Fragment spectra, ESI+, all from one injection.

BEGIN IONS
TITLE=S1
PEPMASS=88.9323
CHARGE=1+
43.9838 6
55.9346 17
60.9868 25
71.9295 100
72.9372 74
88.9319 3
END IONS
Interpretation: Reads as inorganic or metal-containing ion. (p = 0.80).

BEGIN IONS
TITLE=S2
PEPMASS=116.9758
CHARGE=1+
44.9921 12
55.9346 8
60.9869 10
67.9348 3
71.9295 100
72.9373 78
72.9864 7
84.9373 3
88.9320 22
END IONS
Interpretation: Reads as inorganic or metal-containing ion. (p = 0.80).

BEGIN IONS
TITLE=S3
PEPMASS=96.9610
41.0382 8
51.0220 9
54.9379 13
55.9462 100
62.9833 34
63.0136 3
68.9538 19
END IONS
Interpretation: Reads as inorganic or metal-containing ion. (p = 0.80).

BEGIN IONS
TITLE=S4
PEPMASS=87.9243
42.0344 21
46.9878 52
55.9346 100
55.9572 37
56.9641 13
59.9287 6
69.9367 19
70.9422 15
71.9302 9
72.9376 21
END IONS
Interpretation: Reads as inorganic or metal-containing ion. (p = 0.80).

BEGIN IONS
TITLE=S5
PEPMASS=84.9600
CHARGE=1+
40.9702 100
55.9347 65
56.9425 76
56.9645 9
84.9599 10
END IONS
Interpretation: Reads as inorganic or metal-containing ion. (p = 0.80).

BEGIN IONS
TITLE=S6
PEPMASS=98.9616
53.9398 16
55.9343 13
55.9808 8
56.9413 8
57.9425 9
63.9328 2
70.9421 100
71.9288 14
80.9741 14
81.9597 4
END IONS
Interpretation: Reads as inorganic or metal-containing ion. (p = 0.80).

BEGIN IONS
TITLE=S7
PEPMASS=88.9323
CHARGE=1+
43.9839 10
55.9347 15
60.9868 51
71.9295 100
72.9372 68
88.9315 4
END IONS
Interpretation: Reads as inorganic or metal-containing ion. (p = 0.80).

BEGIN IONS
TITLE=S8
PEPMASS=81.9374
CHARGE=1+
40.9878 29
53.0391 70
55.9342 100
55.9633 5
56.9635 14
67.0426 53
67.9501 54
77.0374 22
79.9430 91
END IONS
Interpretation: Reads as inorganic or metal-containing ion. A better scan would help confirm this. (p = 0.78).

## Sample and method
Organism or sample type: Homo sapiens
Acquired on: 6545 Q-TOF LC/MS
Dose: 40 uL injection
Project: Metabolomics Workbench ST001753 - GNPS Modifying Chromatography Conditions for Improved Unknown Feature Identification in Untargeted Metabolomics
Tags: GNPS
Accession: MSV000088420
